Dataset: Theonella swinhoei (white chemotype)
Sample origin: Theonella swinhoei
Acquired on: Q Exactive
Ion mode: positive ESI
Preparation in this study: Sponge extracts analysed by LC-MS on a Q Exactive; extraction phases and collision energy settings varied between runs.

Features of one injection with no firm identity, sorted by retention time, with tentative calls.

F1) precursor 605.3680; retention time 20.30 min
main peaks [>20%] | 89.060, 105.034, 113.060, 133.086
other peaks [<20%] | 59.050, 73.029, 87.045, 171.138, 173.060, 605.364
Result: Fragments with one fitting formula: 133.086 C6H13O3+, 113.060 C6H9O2+, 89.060 C4H9O2+, 87.045 C4H7O2+, 73.029 C3H5O2+, 59.050 C3H7O+. Commonly read as 133.086 (polyethylene glycol unit), 89.060 (polyethylene glycol unit), though other structures fit. No formula scored well. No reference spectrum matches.

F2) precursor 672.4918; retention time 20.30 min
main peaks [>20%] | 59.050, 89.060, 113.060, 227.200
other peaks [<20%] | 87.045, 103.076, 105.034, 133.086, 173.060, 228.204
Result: Fragments with one fitting formula: 133.086 C6H13O3+, 113.060 C6H9O2+, 103.076 C5H11O2+, 89.060 C4H9O2+, 87.045 C4H7O2+, 59.050 C3H7O+. Commonly read as 89.060 (polyethylene glycol unit), though other structures fit. No formula scored well. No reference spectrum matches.

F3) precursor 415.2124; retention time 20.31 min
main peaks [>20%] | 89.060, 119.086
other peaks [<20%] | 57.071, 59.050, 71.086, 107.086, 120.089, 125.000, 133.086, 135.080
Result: Fragments with one fitting formula: 133.086 C6H13O3+, 119.086 C9H11+, 107.086 C8H11+, 89.060 C4H9O2+, 71.086 C5H11+, 59.050 C3H7O+. Commonly read as 89.060 (polyethylene glycol unit), though other structures fit. No formula scored well. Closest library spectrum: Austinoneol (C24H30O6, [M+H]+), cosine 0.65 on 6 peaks; too weak to name it.

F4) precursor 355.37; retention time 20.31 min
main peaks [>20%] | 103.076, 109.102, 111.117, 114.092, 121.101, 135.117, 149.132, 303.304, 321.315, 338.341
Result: Fragments with one fitting formula: 135.117 C10H15+, 121.101 C9H13+, 114.092 C6H12NO+, 111.117 C8H15+, 109.102 C8H13+, 103.076 C5H11O2+. No formula scored well. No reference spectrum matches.

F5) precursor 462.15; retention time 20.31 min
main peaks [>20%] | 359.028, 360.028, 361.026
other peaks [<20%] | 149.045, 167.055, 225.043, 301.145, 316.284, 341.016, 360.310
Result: Reads as siloxane background ion.

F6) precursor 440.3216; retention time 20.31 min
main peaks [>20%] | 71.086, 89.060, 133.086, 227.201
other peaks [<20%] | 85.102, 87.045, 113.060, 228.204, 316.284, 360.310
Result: Fragments with one fitting formula: 133.086 C6H13O3+, 113.060 C6H9O2+, 89.060 C4H9O2+, 87.045 C4H7O2+, 85.102 C6H13+, 71.086 C5H11+. Commonly read as 133.086 (polyethylene glycol unit), 89.060 (polyethylene glycol unit), though other structures fit. No formula scored well. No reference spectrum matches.

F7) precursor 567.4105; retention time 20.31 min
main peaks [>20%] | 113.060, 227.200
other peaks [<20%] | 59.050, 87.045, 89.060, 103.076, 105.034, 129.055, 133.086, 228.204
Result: Fragments with one fitting formula: 129.055 C6H9O3+, 113.060 C6H9O2+, 103.076 C5H11O2+, 89.060 C4H9O2+, 87.045 C4H7O2+, 59.050 C3H7O+. Commonly read as 89.060 (polyethylene glycol unit), though other structures fit. No formula scored well. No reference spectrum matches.

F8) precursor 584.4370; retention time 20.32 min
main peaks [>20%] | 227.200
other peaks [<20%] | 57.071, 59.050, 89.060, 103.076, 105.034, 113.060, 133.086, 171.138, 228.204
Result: Fragments with one fitting formula: 113.060 C6H9O2+, 103.076 C5H11O2+, 89.060 C4H9O2+, 59.050 C3H7O+. No formula scored well. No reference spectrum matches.

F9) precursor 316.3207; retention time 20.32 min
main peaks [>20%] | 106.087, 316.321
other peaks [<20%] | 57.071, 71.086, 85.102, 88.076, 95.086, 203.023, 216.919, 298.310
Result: Fragments with one fitting formula: 106.087 C4H12NO2+, 95.086 C7H11+, 88.076 C4H10NO+, 85.102 C6H13+, 71.086 C5H11+. No formula scored well. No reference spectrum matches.

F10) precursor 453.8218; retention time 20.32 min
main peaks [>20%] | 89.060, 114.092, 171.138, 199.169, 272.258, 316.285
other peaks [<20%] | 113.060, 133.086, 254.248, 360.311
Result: Fragments with one fitting formula: 133.086 C6H13O3+, 114.092 C6H12NO+, 113.060 C6H9O2+, 89.060 C4H9O2+. Commonly read as 133.086 (polyethylene glycol unit), 89.060 (polyethylene glycol unit), though other structures fit. No formula scored well. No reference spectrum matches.

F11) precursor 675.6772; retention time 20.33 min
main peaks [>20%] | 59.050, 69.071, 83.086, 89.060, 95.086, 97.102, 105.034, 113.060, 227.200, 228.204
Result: Fragments with one fitting formula: 113.060 C6H9O2+, 97.102 C7H13+, 95.086 C7H11+, 89.060 C4H9O2+, 83.086 C6H11+, 69.071 C5H9+, 59.050 C3H7O+. Commonly read as 89.060 (polyethylene glycol unit), though other structures fit. No formula scored well. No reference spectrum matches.

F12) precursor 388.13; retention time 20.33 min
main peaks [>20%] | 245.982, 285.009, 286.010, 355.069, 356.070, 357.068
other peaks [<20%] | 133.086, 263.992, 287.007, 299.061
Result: Reads as siloxane background ion.

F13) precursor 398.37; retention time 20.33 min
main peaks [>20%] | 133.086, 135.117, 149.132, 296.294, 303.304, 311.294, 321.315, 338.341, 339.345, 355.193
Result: Fragments with one fitting formula: 149.132 C11H17+, 135.117 C10H15+. No formula scored well. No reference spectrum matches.

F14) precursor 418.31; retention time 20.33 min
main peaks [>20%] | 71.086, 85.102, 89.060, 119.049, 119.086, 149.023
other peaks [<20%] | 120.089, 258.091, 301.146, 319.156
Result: Fragments with one fitting formula: 119.086 C9H11+, 89.060 C4H9O2+, 85.102 C6H13+, 71.086 C5H11+. Commonly read as 89.060 (polyethylene glycol unit), though other structures fit. No formula scored well. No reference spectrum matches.

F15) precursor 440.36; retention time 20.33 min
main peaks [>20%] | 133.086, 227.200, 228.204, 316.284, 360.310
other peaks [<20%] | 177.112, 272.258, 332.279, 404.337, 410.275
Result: No formula scored well. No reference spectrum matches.

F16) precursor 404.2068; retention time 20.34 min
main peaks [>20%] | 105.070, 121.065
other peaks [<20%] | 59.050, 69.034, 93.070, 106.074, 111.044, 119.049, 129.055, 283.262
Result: Fragments with one fitting formula: 121.065 C8H9O+, 111.044 C6H7O2+, 105.070 C8H9+, 93.070 C7H9+, 69.034 C4H5O+, 59.050 C3H7O+. No formula scored well. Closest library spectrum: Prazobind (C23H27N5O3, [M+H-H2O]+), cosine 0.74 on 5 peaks; too weak to name it.

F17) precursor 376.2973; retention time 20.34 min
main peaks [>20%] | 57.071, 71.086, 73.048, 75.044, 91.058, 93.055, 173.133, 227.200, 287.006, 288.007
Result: Fragments with one fitting formula: 173.133 C13H17+, 93.055 C3H9O3+, 75.044 C3H7O2+, 71.086 C5H11+. No formula scored well. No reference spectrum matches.

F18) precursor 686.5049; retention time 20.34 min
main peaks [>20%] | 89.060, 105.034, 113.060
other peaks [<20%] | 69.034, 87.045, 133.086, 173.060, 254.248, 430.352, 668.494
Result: Fragments with one fitting formula: 113.060 C6H9O2+, 89.060 C4H9O2+, 87.045 C4H7O2+, 69.034 C4H5O+. Commonly read as 89.060 (polyethylene glycol unit), though other structures fit. No formula scored well. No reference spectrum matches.

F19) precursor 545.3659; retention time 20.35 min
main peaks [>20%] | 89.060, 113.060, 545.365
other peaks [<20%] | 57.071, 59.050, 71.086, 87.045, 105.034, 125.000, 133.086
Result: Fragments with one fitting formula: 113.060 C6H9O2+, 89.060 C4H9O2+, 87.045 C4H7O2+, 71.086 C5H11+, 59.050 C3H7O+, 57.071 C4H9+. Commonly read as 89.060 (polyethylene glycol unit), though other structures fit. No formula scored well. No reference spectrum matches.

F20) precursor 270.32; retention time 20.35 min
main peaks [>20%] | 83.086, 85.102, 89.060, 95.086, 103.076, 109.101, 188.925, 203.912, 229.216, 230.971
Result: No formula scored well. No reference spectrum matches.

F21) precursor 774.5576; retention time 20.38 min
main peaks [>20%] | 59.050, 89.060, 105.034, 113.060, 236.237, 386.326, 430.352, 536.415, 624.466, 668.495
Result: Fragments with one fitting formula: 113.060 C6H9O2+, 89.060 C4H9O2+, 59.050 C3H7O+. Commonly read as 89.060 (polyethylene glycol unit), though other structures fit. No formula scored well. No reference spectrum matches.

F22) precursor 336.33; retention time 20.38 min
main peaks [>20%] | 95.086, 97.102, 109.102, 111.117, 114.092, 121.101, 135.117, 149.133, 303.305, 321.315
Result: Fragments with one fitting formula: 135.117 C10H15+, 121.101 C9H13+, 114.092 C6H12NO+, 111.117 C8H15+, 109.102 C8H13+, 97.102 C7H13+, 95.086 C7H11+. No formula scored well. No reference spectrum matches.

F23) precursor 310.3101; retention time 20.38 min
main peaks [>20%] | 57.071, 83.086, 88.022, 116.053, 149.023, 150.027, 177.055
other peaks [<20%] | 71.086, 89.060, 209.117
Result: Fragments with one fitting formula: 89.060 C4H9O2+, 83.086 C6H11+, 71.086 C5H11+, 57.071 C4H9+. No formula scored well. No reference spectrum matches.

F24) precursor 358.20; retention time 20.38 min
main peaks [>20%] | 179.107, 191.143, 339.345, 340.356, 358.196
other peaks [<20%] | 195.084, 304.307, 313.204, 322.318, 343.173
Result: No formula scored well. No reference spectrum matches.

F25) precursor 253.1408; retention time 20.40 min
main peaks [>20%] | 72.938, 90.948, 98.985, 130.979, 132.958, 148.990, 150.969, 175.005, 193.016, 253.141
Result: No formula scored well. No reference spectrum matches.

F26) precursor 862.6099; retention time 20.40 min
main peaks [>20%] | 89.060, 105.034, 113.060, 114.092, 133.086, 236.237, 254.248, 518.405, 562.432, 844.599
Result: Fragments with one fitting formula: 133.086 C6H13O3+, 114.092 C6H12NO+, 113.060 C6H9O2+, 89.060 C4H9O2+. Commonly read as 133.086 (polyethylene glycol unit), 89.060 (polyethylene glycol unit), though other structures fit. No formula scored well. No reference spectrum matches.

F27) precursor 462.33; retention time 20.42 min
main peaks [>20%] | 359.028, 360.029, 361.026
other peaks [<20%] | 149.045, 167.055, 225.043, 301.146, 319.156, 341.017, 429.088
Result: Reads as siloxane background ion.

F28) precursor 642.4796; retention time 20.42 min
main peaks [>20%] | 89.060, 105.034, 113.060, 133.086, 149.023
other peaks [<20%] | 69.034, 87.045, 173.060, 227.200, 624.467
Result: Fragments with one fitting formula: 113.060 C6H9O2+, 89.060 C4H9O2+, 87.045 C4H7O2+, 69.034 C4H5O+. Commonly read as 89.060 (polyethylene glycol unit), though other structures fit. No formula scored well. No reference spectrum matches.

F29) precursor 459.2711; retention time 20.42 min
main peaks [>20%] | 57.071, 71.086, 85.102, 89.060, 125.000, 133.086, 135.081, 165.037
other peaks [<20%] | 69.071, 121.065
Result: Fragments with one fitting formula: 121.065 C8H9O+, 89.060 C4H9O2+, 85.102 C6H13+, 71.086 C5H11+, 69.071 C5H9+, 57.071 C4H9+. Commonly read as 89.060 (polyethylene glycol unit), though other structures fit. No formula scored well. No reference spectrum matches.

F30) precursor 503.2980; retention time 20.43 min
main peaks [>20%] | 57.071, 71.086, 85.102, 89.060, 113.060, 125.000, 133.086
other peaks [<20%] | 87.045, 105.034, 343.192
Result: Fragments with one fitting formula: 113.060 C6H9O2+, 89.060 C4H9O2+, 87.045 C4H7O2+, 85.102 C6H13+, 71.086 C5H11+, 57.071 C4H9+. Commonly read as 89.060 (polyethylene glycol unit), though other structures fit. No formula scored well. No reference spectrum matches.
